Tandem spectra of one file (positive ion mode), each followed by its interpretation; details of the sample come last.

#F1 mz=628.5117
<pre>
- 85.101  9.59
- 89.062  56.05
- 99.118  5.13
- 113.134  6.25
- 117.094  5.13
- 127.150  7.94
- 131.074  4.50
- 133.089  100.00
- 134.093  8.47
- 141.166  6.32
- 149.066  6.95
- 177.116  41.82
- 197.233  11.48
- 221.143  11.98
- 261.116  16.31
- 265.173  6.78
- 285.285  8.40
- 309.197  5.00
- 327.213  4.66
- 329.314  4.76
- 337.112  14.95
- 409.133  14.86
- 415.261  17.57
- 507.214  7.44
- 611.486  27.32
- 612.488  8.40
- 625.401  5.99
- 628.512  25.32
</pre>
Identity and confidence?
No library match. No formula scored well. Mass differences fit NH3 to 611.486. Low-mass fragments fit 141.166 C10H21+, 113.134 C8H17+, 99.118 C7H15+, 85.101 C6H13+. Eluted at 7.8 min.

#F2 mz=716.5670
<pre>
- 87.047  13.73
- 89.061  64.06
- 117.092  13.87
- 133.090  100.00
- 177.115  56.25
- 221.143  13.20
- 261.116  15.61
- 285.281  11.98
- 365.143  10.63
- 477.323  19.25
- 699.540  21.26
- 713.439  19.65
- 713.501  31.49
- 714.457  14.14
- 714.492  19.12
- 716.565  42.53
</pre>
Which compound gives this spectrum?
Ion formula probably C40H78NO9+. A better scan would help confirm this. Eluted at 8.0 min.
Annotated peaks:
- 117.092 C6H13O2+
- 285.281 C18H37O2+
- 699.540 C40H75O9+ (NH3 lost)
- 716.565 precursor

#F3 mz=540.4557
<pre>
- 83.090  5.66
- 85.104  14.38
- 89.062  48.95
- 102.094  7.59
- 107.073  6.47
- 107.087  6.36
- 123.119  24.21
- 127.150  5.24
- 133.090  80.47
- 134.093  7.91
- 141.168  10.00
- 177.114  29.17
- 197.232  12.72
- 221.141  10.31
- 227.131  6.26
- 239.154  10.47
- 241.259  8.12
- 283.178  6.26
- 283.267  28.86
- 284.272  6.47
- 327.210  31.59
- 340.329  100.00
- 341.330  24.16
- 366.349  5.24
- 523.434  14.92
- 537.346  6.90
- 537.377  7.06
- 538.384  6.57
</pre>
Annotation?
Ion formula probably C29H58N5O4+. The call may need more than this one scan. Eluted at 7.7 min.
Annotated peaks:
- 107.087 C8H11+
- 127.150 C9H19+
- 227.131 C13H15N4+
- 239.154 C16H19N2+
- 340.329 C20H42N3O+
- 366.349 C22H44N3O+

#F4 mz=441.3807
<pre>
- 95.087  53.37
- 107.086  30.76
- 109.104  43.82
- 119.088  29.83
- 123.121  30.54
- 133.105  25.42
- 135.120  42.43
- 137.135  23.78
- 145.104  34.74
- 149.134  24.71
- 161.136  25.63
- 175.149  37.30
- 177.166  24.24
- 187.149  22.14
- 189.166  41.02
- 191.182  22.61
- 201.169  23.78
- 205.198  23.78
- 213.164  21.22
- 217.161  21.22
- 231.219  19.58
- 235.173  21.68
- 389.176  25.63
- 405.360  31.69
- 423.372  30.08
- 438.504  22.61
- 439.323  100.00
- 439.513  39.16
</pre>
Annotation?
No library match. No formula scored well. Mass differences fit H2O to 423.372, 2 H2O to 405.360. Low-mass fragments fit 149.134 C11H17+, 107.086 C8H11+, 95.087 C7H11+. Eluted at 8.4 min.

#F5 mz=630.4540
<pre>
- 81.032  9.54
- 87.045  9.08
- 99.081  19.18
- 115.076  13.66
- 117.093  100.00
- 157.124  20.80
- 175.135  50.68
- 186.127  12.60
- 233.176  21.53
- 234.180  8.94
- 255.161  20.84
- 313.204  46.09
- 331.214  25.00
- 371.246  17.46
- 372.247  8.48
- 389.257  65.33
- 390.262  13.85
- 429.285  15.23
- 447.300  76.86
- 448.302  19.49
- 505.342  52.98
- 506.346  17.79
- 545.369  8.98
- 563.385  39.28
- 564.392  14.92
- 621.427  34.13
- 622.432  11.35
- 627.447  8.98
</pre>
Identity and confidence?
Ion formula probably C32H65NNaO9+. This ion alone may not settle the call. Eluted at 8.6 min.
Annotated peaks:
- 87.045 C4H7O2+
- 99.081 C6H11O+
- 115.076 C6H11O2+
- 157.124 C9H17O2+
- 233.176 C12H25O4+
- 255.161 C14H23O4+
- 313.204 C17H29O5+
- 331.214 C17H31O6+
- 389.257 C20H37O7+
- 429.285 C21H42NaO7+
- 447.300 C23H43O8+
- 505.342 C26H49O9+
- 545.369 C27H54NaO9+ (C5H11N lost)

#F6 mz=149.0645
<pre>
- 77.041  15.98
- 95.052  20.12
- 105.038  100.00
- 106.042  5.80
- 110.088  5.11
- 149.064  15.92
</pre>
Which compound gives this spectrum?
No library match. Ranked ion formulas (unconfirmed): C6H13O2S+ 0.12. Eluted at 7.1 min.

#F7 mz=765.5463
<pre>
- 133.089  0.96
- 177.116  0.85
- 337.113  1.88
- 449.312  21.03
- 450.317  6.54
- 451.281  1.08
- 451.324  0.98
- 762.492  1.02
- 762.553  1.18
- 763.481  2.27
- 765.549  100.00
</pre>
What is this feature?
Ion formula probably C42H79NaO8P+. This ion alone may not settle the call. Eluted at 8.0 min.

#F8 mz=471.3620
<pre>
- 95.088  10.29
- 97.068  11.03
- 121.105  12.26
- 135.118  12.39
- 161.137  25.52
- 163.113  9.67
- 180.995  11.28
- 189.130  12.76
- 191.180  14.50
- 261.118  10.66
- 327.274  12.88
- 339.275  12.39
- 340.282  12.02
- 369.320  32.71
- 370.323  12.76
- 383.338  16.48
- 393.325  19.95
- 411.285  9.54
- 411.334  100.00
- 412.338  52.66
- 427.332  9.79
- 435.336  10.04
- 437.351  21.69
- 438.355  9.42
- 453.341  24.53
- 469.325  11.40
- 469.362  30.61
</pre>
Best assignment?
Ion formula probably C29H47N2O3+. A better scan would help confirm this. Eluted at 8.0 min.
Annotated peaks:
- 135.118 C10H15+
- 163.113 C11H15O+
- 189.130 C13H17O+
- 191.180 C14H23+
- 340.282 C20H38NO3+
- 369.320 C26H41O+
- 393.325 C27H41N2+ (C2H6O3 lost)
- 411.334 C27H43N2O+ (C2H4O2 lost)
- 427.332 C27H43N2O2+ (C2H4O lost)
- 435.336 C29H43N2O+ (2 H2O lost)

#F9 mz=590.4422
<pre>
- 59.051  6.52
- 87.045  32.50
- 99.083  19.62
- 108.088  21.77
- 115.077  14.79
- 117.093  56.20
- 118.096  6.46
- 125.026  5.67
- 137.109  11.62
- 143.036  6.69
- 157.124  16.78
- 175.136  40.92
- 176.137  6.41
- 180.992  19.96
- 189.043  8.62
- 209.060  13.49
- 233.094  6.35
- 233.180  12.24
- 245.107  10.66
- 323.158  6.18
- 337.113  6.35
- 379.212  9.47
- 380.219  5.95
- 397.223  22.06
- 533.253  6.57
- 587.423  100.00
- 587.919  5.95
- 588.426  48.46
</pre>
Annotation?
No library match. No formula scored well. Low-mass fragments fit 137.109 C8H13N2+, 117.093 C6H13O2+, 87.045 C4H7O2+. Eluted at 8.4 min.

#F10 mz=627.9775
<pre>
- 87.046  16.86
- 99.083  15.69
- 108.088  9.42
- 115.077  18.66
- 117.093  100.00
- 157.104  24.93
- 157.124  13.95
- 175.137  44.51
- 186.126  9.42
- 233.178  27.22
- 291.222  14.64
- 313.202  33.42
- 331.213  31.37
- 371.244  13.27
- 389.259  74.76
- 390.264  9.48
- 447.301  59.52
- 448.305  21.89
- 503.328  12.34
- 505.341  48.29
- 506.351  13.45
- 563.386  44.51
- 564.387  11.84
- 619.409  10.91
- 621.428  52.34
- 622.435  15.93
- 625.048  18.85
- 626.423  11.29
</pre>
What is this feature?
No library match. No formula scored well. Low-mass fragments fit 157.124 C9H17O2+, 99.083 C6H11O+. Eluted at 8.6 min.

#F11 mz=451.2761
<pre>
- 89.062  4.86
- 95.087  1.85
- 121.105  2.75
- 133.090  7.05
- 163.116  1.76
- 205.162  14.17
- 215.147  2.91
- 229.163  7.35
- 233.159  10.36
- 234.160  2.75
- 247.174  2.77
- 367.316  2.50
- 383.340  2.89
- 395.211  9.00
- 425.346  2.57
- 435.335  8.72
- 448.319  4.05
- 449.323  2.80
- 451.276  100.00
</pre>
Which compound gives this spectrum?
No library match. No formula scored well. Mass differences fit C4H8 to 395.211. Low-mass fragments fit 95.087 C7H11+. Eluted at 7.9 min.

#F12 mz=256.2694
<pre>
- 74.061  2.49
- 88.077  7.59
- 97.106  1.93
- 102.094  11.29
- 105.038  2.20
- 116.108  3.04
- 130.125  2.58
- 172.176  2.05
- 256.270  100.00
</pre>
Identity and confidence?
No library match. No formula scored well. Eluted at 7.8 min.

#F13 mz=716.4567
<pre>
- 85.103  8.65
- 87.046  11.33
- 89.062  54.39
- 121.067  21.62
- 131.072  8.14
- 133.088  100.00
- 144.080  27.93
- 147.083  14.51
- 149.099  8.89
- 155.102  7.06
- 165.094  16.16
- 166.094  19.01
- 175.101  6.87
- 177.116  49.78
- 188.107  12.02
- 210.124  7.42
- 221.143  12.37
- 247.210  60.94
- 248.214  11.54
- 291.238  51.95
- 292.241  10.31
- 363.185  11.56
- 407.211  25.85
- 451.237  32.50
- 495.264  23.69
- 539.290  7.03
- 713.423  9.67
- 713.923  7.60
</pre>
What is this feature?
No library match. No formula scored well. Low-mass fragments fit 89.062 C4H9O2+, 87.046 C4H7O2+. Eluted at 6.9 min.

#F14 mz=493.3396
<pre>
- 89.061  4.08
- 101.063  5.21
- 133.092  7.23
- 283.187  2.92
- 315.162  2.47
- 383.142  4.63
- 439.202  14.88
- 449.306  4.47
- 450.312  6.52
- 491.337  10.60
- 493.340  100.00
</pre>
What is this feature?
Ion formula probably C29H46N2NaO3+. This ion alone may not settle the call. Eluted at 8.1 min.

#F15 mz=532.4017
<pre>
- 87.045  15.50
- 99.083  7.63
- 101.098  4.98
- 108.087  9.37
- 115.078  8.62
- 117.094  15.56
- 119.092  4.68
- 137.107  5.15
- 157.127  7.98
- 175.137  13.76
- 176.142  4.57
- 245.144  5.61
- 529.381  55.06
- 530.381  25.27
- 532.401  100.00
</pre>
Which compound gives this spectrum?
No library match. No formula scored well. Low-mass fragments fit 101.098 C6H13O+, 87.045 C4H7O2+. Eluted at 7.9 min.

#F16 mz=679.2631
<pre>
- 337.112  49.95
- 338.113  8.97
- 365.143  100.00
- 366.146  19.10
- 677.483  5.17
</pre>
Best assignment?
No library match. Ranked ion formulas (unconfirmed): C33H43O15+ 0.34. Eluted at 8.2 min.

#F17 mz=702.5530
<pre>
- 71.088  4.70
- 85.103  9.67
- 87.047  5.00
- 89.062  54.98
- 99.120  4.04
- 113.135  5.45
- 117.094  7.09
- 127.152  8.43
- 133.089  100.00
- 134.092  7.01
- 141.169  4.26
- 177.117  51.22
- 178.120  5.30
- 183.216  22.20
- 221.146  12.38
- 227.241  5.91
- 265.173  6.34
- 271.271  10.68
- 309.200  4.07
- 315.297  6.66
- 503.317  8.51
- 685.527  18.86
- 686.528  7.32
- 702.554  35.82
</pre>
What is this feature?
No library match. No formula scored well. Mass differences fit NH3 to 685.527. Low-mass fragments fit 85.103 C6H13+. Eluted at 7.6 min.

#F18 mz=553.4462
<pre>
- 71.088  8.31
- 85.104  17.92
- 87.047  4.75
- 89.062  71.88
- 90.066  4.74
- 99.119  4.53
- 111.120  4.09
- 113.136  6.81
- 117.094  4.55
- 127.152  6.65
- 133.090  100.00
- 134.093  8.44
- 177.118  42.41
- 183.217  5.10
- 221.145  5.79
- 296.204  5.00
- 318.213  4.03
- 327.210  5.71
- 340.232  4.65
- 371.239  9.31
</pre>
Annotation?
Ion formula probably C28H61N2O8+. This ion alone may not settle the call. Much of the strong signal is not assigned to this ion. Eluted at 7.3 min.

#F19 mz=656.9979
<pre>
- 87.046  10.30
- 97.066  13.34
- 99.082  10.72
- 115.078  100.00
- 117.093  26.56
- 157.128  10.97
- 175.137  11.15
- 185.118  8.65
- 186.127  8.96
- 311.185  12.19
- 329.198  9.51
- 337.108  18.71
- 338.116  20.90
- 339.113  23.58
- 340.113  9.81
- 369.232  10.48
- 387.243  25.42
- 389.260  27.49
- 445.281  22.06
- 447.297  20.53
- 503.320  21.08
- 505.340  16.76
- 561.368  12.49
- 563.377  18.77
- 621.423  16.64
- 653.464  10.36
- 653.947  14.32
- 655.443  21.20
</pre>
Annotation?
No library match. No formula scored well. Low-mass fragments fit 117.093 C6H13O2+, 99.082 C6H11O+, 87.046 C4H7O2+. Eluted at 8.9 min.

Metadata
Source: Homo sapiens
Instrument: maXis
Preparation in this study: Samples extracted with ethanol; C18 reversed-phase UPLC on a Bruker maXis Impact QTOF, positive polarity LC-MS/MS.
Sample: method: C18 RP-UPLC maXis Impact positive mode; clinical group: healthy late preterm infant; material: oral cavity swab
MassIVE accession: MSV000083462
